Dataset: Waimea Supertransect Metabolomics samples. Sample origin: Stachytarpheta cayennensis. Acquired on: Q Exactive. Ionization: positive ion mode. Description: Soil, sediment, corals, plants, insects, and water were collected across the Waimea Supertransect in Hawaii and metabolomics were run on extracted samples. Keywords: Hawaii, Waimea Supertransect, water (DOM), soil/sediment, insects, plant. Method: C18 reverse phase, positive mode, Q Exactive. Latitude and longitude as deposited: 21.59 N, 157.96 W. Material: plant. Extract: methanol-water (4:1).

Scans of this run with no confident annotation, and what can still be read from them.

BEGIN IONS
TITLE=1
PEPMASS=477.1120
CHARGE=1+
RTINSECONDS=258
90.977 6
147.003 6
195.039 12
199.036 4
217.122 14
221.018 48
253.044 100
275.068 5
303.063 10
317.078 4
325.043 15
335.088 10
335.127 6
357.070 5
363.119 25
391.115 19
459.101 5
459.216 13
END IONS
Formula: undetermined. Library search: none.

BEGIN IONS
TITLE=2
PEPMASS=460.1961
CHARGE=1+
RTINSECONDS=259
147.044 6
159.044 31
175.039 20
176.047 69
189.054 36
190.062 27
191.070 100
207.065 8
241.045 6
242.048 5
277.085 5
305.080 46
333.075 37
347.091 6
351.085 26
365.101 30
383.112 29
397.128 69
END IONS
Peaks explained: 397.128 C22H21O7+, 191.070 C11H11O3+, 189.054 C11H9O3+. Ion C24H30NO8+, likely [M+NH4]+ of C24H26O8; structure open.

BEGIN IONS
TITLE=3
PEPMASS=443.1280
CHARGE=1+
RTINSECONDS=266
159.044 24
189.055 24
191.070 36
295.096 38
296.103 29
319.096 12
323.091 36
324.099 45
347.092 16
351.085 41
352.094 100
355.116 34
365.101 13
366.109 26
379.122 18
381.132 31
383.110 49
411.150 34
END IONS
Formula: undetermined. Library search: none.

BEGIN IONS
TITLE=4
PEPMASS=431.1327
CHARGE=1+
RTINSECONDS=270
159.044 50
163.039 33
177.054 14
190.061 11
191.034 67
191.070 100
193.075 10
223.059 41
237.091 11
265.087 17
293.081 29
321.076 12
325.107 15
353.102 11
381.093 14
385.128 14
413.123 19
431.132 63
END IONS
Probably not a sample metabolite as such: calcium adduct ion, CaC16H27N2O9+.

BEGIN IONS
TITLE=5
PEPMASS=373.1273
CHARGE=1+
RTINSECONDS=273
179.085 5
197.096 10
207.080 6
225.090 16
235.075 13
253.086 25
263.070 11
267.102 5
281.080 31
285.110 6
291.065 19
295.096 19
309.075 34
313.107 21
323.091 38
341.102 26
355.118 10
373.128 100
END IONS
Mass differences fit H2O to 355.118, CH4O to 341.102, C2H4O2 to 313.107, C6H8O6 to 197.096. Main product ions: 341.102 C19H17O6+, 323.091 C19H15O5+, 309.075 C18H13O5+, 281.080 C17H13O4+. Ion C20H21O7+, likely [M+H]+ of C20H20O7; structure open.
Chance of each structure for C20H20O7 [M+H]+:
  35% C=C1C(=O)C23CC1(O)CCC2C12C=CC(=O)C(C)(C(=O)O1)C2C3C(=O)OC
  65% none of these

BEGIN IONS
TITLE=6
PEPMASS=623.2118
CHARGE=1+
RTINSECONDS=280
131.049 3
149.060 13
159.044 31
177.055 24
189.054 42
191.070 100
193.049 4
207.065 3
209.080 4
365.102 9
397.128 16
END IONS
Best ion formula, uncertain: C33H35O12+. Another ion of the same compound would help confirm this.

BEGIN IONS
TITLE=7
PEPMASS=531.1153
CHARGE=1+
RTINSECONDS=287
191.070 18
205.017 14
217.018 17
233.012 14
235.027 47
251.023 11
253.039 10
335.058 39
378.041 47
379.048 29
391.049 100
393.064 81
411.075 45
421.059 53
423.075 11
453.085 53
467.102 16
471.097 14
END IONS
Ranked ion formulas (unconfirmed): C29H20N2NaO7+ (93% of fragment height). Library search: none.

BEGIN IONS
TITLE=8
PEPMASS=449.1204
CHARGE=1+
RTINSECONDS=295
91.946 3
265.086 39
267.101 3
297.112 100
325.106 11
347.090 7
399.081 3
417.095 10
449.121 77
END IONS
Assigned ions: 417.095 C22H18NaO7+, 347.090 C19H16NaO5+, 325.106 C17H18NaO5+, 297.112 C18H17O4+, 265.086 C17H13O3+. Best ion formula, uncertain: C23H22NaO8+.
Chance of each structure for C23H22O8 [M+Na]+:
  13% COc1ccc(C=C2Oc3c(cc(COC(C)=O)c(OC(C)=O)c3C)C2=O)cc1OC
  87% none of these
